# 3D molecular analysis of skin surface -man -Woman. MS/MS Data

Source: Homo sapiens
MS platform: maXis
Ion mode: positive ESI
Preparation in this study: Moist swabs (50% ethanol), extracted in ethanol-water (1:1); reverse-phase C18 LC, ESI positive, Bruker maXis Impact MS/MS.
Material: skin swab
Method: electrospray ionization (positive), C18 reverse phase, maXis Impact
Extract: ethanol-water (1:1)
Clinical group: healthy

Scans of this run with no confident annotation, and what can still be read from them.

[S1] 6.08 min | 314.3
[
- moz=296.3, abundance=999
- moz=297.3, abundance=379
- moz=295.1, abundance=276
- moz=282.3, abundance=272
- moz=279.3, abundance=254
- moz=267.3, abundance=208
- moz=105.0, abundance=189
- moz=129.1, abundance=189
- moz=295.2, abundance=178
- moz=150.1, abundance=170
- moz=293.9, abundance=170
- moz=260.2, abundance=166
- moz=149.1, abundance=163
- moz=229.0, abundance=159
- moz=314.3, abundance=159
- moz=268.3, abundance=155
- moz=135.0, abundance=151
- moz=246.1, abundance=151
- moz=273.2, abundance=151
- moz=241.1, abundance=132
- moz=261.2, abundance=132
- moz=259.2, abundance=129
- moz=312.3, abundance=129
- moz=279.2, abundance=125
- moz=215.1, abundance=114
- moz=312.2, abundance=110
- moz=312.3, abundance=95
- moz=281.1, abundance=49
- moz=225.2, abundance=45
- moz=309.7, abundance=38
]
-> Ion formula probably C19H40NO2+. A better scan would help confirm this.

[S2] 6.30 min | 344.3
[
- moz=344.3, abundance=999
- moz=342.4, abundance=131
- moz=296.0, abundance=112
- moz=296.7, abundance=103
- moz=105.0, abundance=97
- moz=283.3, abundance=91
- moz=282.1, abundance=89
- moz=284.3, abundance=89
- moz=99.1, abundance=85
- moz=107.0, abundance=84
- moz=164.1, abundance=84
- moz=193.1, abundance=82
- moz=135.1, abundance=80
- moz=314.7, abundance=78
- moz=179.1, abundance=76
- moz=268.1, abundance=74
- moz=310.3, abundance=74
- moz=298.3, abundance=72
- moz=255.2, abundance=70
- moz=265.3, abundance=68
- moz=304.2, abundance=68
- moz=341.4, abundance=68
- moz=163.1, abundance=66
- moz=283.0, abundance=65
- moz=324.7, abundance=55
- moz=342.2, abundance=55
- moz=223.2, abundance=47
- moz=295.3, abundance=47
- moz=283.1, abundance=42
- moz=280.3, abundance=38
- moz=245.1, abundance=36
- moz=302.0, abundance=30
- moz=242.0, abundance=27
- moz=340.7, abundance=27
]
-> Ion formula probably C20H42NO3+. A better scan would help confirm this.

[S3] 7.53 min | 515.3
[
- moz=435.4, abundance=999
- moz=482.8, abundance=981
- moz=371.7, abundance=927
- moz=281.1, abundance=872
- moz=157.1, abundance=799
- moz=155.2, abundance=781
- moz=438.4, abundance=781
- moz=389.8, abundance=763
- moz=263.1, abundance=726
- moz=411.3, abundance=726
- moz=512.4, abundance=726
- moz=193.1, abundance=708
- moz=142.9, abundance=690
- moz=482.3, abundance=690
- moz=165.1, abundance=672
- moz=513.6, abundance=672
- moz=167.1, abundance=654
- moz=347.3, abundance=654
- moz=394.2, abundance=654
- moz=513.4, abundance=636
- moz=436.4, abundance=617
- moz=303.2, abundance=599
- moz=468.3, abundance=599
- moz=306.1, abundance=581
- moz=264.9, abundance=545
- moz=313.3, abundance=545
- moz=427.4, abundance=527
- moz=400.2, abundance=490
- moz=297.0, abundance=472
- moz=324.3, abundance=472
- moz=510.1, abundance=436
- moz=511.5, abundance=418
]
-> Ion formula probably C35H35N2O2+. This ion alone may not settle the call.
